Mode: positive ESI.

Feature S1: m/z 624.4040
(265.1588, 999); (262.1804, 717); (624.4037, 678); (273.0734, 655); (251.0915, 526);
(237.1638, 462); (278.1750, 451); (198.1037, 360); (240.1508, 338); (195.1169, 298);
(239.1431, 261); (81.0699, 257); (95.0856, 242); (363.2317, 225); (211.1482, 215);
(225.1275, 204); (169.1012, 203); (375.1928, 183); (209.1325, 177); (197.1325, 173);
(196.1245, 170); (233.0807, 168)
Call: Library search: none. No formula scored well. Low-mass fragments fit 169.1012 C13H13+, 95.0856 C7H11+, 81.0699 C6H9+. Retention 483 s.

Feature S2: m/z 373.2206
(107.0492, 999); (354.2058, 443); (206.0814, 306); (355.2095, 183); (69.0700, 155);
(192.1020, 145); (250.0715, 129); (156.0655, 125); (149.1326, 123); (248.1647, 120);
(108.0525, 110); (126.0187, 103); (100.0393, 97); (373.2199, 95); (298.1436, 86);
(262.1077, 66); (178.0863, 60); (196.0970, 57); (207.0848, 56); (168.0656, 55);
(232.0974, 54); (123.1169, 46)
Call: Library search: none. No formula scored well. Low-mass fragments fit 168.0656 C8H10NO3+, 156.0655 C7H10NO3+, 149.1326 C11H17+, 126.0187 C5H4NO3+, 107.0492 C7H7O+, 100.0393 C4H6NO2+, 69.0700 C5H9+. Retention 470 s.

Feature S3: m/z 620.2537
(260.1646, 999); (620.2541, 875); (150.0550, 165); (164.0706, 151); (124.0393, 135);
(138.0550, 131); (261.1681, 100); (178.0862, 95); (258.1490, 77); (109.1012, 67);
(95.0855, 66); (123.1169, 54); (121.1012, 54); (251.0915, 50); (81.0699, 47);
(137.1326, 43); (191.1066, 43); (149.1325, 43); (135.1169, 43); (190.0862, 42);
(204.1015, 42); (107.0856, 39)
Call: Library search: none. Ranked ion formulas (unconfirmed): C27H42NO15+, score 0.45. Low-mass fragments fit 138.0550 C7H8NO2+, 124.0393 C6H6NO2+, 123.1169 C9H15+, 121.1012 C9H13+, 109.1012 C8H13+, 95.0855 C7H11+. Retention 472 s.

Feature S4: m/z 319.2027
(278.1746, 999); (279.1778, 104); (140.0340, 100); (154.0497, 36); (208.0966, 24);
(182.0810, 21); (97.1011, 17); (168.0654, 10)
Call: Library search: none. Ranked ion formulas (unconfirmed): C18H27N2O3+, score 0.24. Low-mass fragments fit 140.0340 C6H6NO3+. Retention 455 s.

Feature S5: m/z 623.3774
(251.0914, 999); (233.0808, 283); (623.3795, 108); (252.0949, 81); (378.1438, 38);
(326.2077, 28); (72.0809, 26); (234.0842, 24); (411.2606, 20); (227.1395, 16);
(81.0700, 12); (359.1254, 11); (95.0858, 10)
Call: C32H56NaO10+; most likely C32H56O10 as [M+Na]+. No structure assigned. A better scan would help confirm this. Retention 454 s.
Peak formulas, by exact mass: 623.3795 precursor; 251.0914 C13H15O5+; 233.0808 C13H13O4+

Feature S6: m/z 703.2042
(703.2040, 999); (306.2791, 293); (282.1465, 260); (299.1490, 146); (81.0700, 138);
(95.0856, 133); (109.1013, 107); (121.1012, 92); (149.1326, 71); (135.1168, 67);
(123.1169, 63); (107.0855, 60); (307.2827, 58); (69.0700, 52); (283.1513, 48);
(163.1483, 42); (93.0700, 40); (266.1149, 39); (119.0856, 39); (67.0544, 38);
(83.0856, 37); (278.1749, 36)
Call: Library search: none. No formula scored well. Low-mass fragments fit 163.1483 C12H19+, 149.1326 C11H17+, 135.1168 C10H15+, 123.1169 C9H15+, 121.1012 C9H13+, 119.0856 C9H11+, 109.1013 C8H13+, 107.0855 C8H11+, 95.0856 C7H11+, 93.0700 C7H9+, 83.0856 C6H11+, 81.0700 C6H9+, 69.0700 C5H9+, 67.0544 C5H7+. Retention 514 s.

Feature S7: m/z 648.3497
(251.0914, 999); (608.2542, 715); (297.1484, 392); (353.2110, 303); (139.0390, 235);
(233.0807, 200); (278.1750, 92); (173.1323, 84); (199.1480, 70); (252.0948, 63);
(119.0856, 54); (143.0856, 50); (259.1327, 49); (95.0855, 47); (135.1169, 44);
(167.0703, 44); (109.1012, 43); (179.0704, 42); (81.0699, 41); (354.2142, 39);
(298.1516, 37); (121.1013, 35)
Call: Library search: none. No formula scored well. Low-mass fragments fit 173.1323 C13H17+, 139.0390 C7H7O3+, 119.0856 C9H11+. Retention 495 s.

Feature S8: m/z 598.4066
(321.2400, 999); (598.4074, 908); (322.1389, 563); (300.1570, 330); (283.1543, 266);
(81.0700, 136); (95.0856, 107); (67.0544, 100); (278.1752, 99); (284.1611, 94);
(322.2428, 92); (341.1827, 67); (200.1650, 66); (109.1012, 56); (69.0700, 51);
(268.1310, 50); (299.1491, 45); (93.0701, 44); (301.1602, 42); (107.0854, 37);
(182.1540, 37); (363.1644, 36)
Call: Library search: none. Ranked ion formulas (unconfirmed): C31H56N3O8+, score 0.09. Low-mass fragments fit 109.1012 C8H13+, 95.0856 C7H11+, 81.0700 C6H9+, 69.0700 C5H9+, 67.0544 C5H7+. Retention 463 s.

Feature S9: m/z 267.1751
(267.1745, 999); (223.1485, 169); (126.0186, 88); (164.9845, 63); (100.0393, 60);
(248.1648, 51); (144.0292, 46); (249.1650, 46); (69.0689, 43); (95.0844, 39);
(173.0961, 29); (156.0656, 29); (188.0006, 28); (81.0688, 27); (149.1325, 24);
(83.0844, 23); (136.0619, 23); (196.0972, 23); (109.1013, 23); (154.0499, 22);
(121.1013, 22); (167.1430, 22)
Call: The ion is C19H23O+. A better scan would help confirm this. Retention 461 s.

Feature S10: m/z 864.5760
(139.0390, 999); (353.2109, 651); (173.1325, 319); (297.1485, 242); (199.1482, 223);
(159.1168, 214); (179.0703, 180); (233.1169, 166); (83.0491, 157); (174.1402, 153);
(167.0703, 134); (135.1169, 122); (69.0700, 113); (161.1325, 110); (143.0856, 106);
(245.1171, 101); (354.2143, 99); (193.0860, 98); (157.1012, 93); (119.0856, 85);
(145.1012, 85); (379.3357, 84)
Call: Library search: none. No formula scored well. Low-mass fragments fit 173.1325 C13H17+, 161.1325 C12H17+, 159.1168 C12H15+, 157.1012 C12H13+, 145.1012 C11H13+, 143.0856 C11H11+, 139.0390 C7H7O3+, 135.1169 C10H15+, 119.0856 C9H11+, 83.0491 C5H7O+, 69.0700 C5H9+. Retention 486 s.

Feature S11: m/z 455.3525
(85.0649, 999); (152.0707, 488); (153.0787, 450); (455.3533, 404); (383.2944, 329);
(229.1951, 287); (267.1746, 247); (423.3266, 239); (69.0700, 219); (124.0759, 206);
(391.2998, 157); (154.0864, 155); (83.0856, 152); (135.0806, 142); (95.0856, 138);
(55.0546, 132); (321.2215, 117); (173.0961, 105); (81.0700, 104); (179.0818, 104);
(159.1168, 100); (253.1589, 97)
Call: Tentative composition C30H47O3+. Retention 525 s.
Peak formulas, by exact mass: 455.3533 precursor; 423.3266 C29H43O2+ loss of CH4O; 391.2998 C28H39O+ loss of C2H8O2; 383.2944 C26H39O2+ loss of C4H8O; 267.1746 C19H23O+; 253.1589 C18H21O+; 229.1951 C17H25+; 173.0961 C12H13O+; 159.1168 C12H15+; 135.0806 C9H11O+; 95.0856 C7H11+; 85.0649 C5H9O+; 83.0856 C6H11+; 81.0700 C6H9+; 69.0700 C5H9+; 55.0546 C4H7+

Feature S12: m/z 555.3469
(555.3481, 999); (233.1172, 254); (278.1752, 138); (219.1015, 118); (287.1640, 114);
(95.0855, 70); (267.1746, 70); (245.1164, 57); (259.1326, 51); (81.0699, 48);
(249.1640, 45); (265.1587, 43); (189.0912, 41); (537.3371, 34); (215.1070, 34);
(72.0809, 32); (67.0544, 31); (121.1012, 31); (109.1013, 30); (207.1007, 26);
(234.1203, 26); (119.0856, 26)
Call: The ion at 278.1752 would be the monomer if this is a proton-bound dimer. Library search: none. Ranked ion formulas (unconfirmed): C29H51N2O6S+, score 0.52; C25H51N2O11+, score 0.11. If right, neutral C29H50N2O6S, [M+H]+. Assuming C29H51N2O6S+: fragments: 537.3371 C29H49N2O5S+, 287.1640 C18H23O3+, 278.1752 C16H24NO3+, 259.1326 C16H19O3+, 245.1164 C15H17O3+, 233.1172 C14H17O3+, 219.1015 C13H15O3+, 215.1070 C14H15O2+, 207.1007 C12H15O3+, 189.0912 C12H13O2+, 121.1012 C9H13+, 119.0856 C9H11+, 109.1013 C8H13+, 95.0855 C7H11+, 81.0699 C6H9+, 72.0809 C4H10N+, 67.0544 C5H7+. Neutral losses: H2O to 537.3371. Retention 459 s.

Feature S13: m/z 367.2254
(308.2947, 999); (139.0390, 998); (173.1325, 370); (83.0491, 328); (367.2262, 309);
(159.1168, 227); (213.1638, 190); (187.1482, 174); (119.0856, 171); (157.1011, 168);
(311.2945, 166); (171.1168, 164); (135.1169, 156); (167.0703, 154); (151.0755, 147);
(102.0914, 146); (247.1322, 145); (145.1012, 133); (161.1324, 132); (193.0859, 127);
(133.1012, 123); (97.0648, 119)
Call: Tentative composition C22H32NaO3+. This ion alone may not settle the call. Retention 501 s.
Peak formulas, by exact mass: 367.2262 precursor; 247.1322 C15H19O3+; 213.1638 C16H21+; 193.0859 C11H13O3+; 187.1482 C14H19+; 173.1325 C13H17+; 171.1168 C13H15+; 167.0703 C9H11O3+; 161.1324 C12H17+; 159.1168 C12H15+; 157.1011 C12H13+; 151.0755 C9H11O2+; 145.1012 C11H13+; 139.0390 C7H7O3+; 135.1169 C10H15+; 133.1012 C10H13+; 119.0856 C9H11+; 97.0648 C6H9O+; 83.0491 C5H7O+

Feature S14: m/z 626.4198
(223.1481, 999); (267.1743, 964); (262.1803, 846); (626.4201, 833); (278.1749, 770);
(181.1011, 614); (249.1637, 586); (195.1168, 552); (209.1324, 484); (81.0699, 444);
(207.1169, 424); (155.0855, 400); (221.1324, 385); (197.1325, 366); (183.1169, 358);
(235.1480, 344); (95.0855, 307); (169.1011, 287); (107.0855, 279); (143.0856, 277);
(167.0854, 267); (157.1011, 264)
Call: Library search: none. Ranked ion formulas (unconfirmed): C41H56NO4+, score 0.60. Assuming C41H56NO4+: peaks explained: 278.1749 C16H24NO3+, 267.1743 C19H23O+, 262.1803 C16H24NO2+, 249.1637 C19H21+, 235.1480 C18H19+, 223.1481 C17H19+, 221.1324 C17H17+, 209.1324 C16H17+, 207.1169 C16H15+, 197.1325 C15H17+, 195.1168 C15H15+, 183.1169 C14H15+, 181.1011 C14H13+, 169.1011 C13H13+, 167.0854 C13H11+, 157.1011 C12H13+, 155.0855 C12H11+, 143.0856 C11H11+, 107.0855 C8H11+, 95.0855 C7H11+, 81.0699 C6H9+. Retention 453 s.

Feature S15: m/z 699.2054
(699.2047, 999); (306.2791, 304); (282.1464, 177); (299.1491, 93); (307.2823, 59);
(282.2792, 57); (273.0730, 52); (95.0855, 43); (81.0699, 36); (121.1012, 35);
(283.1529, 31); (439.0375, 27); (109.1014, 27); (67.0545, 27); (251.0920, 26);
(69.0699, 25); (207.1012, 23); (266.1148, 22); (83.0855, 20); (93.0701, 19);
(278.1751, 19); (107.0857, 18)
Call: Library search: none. No formula scored well. Low-mass fragments fit 121.1012 C9H13+, 109.1014 C8H13+, 107.0857 C8H11+, 95.0855 C7H11+, 93.0701 C7H9+, 83.0855 C6H11+, 81.0699 C6H9+, 69.0699 C5H9+, 67.0545 C5H7+. Retention 510 s.

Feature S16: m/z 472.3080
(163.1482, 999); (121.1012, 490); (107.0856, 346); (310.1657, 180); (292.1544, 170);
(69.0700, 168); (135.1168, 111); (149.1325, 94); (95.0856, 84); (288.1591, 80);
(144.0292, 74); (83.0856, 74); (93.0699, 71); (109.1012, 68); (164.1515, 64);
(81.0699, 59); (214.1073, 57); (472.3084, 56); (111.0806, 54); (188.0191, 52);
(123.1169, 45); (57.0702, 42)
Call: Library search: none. No formula scored well. Low-mass fragments fit 163.1482 C12H19+, 149.1325 C11H17+, 144.0292 C5H6NO4+, 135.1168 C10H15+, 121.1012 C9H13+, 111.0806 C7H11O+, 109.1012 C8H13+, 107.0856 C8H11+, 95.0856 C7H11+, 93.0699 C7H9+, 83.0856 C6H11+, 81.0699 C6H9+, 69.0700 C5H9+. Retention 501 s.

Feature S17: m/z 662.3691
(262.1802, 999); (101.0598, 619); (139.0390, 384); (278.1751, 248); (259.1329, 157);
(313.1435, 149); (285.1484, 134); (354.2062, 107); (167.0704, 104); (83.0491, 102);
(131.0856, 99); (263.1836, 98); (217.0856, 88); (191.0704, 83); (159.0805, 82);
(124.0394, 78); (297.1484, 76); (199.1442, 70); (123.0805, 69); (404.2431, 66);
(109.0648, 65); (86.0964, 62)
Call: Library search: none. Ranked ion formulas (unconfirmed): C39H52NO8+, score 0.43. Low-mass fragments fit 139.0390 C7H7O3+, 131.0856 C10H11+, 124.0394 C6H6NO2+, 123.0805 C8H11O+, 109.0648 C7H9O+, 101.0598 C5H9O2+, 86.0964 C5H12N+, 83.0491 C5H7O+. Retention 488 s.

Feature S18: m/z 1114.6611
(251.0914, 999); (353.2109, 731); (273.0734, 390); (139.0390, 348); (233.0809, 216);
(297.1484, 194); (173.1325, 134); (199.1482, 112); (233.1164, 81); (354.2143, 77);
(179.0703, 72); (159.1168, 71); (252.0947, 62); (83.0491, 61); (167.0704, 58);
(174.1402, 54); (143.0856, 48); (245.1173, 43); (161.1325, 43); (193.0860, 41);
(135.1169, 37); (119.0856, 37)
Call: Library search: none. No formula scored well. Low-mass fragments fit 173.1325 C13H17+, 159.1168 C12H15+, 139.0390 C7H7O3+, 83.0491 C5H7O+. Retention 498 s.

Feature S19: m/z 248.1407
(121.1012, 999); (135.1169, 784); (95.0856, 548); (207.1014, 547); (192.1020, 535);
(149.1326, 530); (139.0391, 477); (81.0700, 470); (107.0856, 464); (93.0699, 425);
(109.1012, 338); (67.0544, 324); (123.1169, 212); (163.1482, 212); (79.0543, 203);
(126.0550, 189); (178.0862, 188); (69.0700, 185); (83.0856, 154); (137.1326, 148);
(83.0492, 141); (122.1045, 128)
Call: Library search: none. No formula scored well. Low-mass fragments fit 149.1326 C11H17+, 137.1326 C10H17+, 135.1169 C10H15+, 126.0550 C6H8NO2+, 123.1169 C9H15+, 121.1012 C9H13+, 109.1012 C8H13+, 107.0856 C8H11+, 95.0856 C7H11+, 93.0699 C7H9+, 83.0856 C6H11+, 83.0492 C5H7O+, 81.0700 C6H9+, 79.0543 C6H7+, 69.0700 C5H9+, 67.0544 C5H7+. Retention 480 s.

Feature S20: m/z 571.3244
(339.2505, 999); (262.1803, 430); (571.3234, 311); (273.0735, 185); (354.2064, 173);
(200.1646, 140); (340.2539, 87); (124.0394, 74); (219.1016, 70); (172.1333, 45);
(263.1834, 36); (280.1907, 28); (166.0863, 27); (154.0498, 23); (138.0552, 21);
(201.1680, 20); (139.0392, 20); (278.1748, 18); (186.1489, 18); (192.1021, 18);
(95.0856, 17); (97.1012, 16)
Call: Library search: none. No formula scored well. Low-mass fragments fit 124.0394 C6H6NO2+. Retention 474 s.

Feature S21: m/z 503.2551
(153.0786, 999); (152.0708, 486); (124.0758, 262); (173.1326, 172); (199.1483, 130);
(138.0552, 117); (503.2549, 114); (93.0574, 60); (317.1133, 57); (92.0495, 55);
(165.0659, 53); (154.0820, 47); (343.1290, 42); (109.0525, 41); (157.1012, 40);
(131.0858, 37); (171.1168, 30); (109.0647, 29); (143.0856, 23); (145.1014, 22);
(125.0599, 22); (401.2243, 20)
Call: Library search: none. Ranked ion formulas (unconfirmed): C30H35N2O5+, score 0.11. Low-mass fragments fit 173.1326 C13H17+, 152.0708 C8H10NO2+, 138.0552 C7H8NO2+, 124.0758 C7H10NO+, 92.0495 C6H6N+. Retention 531 s.

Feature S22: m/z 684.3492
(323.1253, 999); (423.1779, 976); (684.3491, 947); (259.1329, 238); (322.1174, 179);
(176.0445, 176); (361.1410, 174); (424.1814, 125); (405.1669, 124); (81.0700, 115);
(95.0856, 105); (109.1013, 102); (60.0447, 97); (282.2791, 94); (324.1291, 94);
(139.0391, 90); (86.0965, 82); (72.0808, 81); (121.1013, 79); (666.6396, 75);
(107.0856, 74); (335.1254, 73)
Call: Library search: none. No formula scored well. Low-mass fragments fit 139.0391 C7H7O3+, 121.1013 C9H13+, 109.1013 C8H13+, 107.0856 C8H11+, 95.0856 C7H11+, 86.0965 C5H12N+, 81.0700 C6H9+, 72.0808 C4H10N+, 60.0447 C2H6NO+. Retention 488 s.

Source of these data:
Organism listed for the study: Alternaria
Acquired on: Q Exactive
Sample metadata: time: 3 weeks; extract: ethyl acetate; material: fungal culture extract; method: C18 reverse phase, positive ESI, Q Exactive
Dataset: Chemical and Genetic Fungal Diversity
Accession: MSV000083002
